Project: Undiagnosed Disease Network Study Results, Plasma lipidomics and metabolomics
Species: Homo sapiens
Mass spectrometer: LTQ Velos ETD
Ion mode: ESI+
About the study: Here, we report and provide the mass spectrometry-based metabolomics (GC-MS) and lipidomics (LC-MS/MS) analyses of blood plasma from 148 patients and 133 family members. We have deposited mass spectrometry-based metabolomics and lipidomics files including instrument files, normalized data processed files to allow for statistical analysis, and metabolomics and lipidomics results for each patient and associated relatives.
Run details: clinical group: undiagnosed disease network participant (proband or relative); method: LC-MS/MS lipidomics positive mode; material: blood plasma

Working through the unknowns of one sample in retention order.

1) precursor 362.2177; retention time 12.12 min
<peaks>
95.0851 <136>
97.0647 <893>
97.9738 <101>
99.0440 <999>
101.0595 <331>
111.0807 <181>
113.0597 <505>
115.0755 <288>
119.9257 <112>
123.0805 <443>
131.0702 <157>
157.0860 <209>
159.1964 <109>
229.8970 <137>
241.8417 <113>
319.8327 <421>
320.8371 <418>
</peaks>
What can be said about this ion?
C17H32NO7+; most likely C17H28O7 as [M+NH4]+. No structure assigned.
Peak formulas, by exact mass: 157.0860 C8H13O3+; 131.0702 C6H11O3+; 123.0805 C8H11O+; 115.0755 C6H11O2+; 113.0597 C6H9O2+; 111.0807 C7H11O+; 101.0595 C5H9O2+; 99.0440 C5H7O2+; 97.0647 C6H9O+; 95.0851 C7H11+

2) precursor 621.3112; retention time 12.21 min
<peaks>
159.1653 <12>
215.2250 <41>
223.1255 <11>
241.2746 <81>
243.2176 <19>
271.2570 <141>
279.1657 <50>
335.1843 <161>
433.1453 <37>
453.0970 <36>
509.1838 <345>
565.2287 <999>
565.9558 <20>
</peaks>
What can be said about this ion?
Ion formula C33H51O7P2+; adduct and structure open. A better scan would help confirm this.

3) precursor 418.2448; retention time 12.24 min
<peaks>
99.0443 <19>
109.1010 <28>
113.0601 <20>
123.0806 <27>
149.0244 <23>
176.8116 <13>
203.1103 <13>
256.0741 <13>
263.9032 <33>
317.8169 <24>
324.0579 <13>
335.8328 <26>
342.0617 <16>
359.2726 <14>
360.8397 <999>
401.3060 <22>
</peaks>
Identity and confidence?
Tentative composition C20H36NO8+. A better scan would help confirm this. Some main peaks are unassigned, so the spectrum may be mixed.

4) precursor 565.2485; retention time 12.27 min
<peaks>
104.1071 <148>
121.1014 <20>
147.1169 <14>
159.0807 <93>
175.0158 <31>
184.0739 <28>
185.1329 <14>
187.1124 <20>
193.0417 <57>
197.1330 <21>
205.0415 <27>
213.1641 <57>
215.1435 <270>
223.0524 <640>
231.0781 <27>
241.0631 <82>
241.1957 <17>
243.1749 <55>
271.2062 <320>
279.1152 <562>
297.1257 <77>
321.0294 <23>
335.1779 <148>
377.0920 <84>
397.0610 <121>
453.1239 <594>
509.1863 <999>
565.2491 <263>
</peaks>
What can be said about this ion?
Tentative composition C29H43O7P2+.
Peak formulas, by exact mass: 565.2491 C29H43O7P2+ precursor; 509.1863 C25H35O7P2+ (loss of C4H8); 453.1239 C21H27O7P2+; 397.0610 C17H19O7P2+; 377.0920 C15H23O7P2+; 297.1257 C15H22O4P+; 279.1152 C15H20O3P+; 271.2062 C19H27O+; 243.1749 C17H23O+; 241.0631 C11H14O4P+; 223.0524 C11H12O3P+; 215.1435 C15H19O+; 213.1641 C16H21+; 159.0807 C11H11O+

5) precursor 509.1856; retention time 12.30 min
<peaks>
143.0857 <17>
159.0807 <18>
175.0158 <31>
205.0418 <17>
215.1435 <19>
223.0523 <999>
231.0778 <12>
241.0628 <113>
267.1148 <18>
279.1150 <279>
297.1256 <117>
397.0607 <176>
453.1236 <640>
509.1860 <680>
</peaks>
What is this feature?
Likely metal adduct ion.

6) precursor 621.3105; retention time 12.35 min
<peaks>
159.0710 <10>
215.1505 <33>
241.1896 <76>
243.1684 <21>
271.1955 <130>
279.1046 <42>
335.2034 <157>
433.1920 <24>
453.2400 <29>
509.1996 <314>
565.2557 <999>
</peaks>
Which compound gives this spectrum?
Ion formula C33H51O7P2+; adduct and structure open. A better scan would help confirm this. Some main peaks are unassigned, so the spectrum may be mixed.

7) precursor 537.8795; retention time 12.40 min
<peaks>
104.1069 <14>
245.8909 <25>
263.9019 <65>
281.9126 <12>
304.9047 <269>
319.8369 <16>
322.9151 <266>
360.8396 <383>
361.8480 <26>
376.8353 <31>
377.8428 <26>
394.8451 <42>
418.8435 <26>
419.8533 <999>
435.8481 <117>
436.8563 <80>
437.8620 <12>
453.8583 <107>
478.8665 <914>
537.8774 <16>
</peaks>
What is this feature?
Likely inorganic or metal-containing ion.

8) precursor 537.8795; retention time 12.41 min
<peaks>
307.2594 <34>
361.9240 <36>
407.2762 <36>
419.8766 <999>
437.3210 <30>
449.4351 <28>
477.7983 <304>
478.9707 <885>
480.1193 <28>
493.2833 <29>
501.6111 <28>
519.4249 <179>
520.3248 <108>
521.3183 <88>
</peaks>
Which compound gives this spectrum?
Likely inorganic or metal-containing ion. A better scan would help confirm this.

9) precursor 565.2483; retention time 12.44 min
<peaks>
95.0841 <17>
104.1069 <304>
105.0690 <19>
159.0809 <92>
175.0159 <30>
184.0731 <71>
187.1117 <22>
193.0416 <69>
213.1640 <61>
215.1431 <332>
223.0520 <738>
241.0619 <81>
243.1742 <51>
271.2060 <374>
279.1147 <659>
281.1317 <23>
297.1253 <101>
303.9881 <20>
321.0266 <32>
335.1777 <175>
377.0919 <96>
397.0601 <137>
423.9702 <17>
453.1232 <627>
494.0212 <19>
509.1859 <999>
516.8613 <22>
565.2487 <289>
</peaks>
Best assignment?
Tentative composition C29H43O7P2+.
Peak formulas, by exact mass: 565.2487 C29H43O7P2+ precursor; 509.1859 C25H35O7P2+ (loss of C4H8); 453.1232 C21H27O7P2+; 397.0601 C17H19O7P2+; 377.0919 C15H23O7P2+; 335.1777 C19H28O3P+; 297.1253 C15H22O4P+; 279.1147 C15H20O3P+; 271.2060 C19H27O+; 243.1742 C17H23O+; 241.0619 C11H14O4P+; 223.0520 C11H12O3P+; 215.1431 C15H19O+; 213.1640 C16H21+; 159.0809 C11H11O+

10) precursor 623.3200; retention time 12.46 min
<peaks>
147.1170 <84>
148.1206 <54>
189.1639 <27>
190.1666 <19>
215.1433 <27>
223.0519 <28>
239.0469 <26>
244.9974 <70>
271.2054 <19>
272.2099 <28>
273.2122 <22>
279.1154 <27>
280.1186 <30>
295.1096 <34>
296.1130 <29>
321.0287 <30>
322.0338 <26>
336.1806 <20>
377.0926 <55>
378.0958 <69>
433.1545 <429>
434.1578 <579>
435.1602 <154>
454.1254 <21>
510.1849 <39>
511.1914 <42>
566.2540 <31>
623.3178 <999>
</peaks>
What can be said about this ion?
Tentative composition C33H51O7P2+. What was isolated is the M+2 isotope of that ion.

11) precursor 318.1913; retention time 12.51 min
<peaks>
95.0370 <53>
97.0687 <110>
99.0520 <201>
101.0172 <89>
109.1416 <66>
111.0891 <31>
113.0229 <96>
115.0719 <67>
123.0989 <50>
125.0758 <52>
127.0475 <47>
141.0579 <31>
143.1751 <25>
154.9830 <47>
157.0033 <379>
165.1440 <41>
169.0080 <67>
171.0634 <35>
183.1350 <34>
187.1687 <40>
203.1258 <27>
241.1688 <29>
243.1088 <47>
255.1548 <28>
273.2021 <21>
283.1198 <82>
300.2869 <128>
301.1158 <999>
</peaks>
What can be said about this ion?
Ion formula C15H28NO6+; adduct and structure open. A better scan would help confirm this. Some main peaks are unassigned, so the spectrum may be mixed.

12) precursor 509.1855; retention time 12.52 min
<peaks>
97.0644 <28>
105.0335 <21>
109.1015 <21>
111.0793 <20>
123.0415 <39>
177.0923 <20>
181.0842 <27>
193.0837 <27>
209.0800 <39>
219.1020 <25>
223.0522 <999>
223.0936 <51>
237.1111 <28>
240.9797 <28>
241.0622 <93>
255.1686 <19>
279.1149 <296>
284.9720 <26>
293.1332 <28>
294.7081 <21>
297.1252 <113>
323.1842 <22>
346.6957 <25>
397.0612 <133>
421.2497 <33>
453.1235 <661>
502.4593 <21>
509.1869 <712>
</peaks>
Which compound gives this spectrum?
Likely metal adduct ion.

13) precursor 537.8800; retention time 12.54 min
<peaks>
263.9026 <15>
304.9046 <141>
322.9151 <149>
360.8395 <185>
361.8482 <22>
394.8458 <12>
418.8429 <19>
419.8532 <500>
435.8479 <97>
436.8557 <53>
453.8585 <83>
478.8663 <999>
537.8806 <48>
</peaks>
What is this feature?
Likely inorganic or metal-containing ion.

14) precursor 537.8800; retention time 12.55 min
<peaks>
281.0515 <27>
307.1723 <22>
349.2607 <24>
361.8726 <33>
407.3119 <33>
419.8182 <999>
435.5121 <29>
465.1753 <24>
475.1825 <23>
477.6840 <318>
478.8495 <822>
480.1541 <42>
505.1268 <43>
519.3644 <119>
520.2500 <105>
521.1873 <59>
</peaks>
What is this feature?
Likely inorganic or metal-containing ion. A better scan would help confirm this.

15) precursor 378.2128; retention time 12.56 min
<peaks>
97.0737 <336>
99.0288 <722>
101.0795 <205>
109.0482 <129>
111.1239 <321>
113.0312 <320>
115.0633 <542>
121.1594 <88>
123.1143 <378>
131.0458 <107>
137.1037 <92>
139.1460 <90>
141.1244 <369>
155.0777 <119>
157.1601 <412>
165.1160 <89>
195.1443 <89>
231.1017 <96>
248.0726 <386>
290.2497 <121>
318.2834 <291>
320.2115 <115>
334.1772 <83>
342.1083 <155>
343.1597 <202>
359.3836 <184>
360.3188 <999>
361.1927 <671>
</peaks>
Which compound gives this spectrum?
Tentative composition C17H32NO8+. A better scan would help confirm this.

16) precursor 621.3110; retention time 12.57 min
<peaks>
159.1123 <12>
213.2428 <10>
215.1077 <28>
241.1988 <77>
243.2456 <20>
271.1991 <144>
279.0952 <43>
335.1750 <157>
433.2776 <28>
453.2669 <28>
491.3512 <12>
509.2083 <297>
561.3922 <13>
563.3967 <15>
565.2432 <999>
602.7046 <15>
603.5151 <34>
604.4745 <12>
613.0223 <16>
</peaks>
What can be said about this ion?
Ion formula C33H51O7P2+; adduct and structure open. A better scan would help confirm this.

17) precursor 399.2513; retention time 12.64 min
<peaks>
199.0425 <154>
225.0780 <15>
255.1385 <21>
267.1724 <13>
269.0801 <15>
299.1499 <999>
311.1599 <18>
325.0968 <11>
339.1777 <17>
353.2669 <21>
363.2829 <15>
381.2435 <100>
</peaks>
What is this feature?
Ion formula C18H40O7P+; adduct and structure open. A better scan would help confirm this. Some main peaks are unassigned, so the spectrum may be mixed.

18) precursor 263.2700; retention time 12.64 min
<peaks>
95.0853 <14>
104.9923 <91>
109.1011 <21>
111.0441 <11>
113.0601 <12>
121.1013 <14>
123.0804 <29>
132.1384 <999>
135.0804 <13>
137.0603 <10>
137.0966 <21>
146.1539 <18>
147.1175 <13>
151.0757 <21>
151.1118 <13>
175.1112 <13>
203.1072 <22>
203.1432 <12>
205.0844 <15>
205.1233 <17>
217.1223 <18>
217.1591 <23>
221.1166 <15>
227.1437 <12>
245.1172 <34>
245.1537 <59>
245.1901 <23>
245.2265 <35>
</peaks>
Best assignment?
Tentative composition C14H35N2O2+.
Peak formulas, by exact mass: 132.1384 C7H18NO+

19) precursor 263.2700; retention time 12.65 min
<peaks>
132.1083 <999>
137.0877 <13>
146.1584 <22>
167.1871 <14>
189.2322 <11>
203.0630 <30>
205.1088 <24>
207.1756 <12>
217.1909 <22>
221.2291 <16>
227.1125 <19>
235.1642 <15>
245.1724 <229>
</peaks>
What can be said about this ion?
Tentative composition C14H35N2O2+. A better scan would help confirm this. Some main peaks are unassigned, so the spectrum may be mixed.
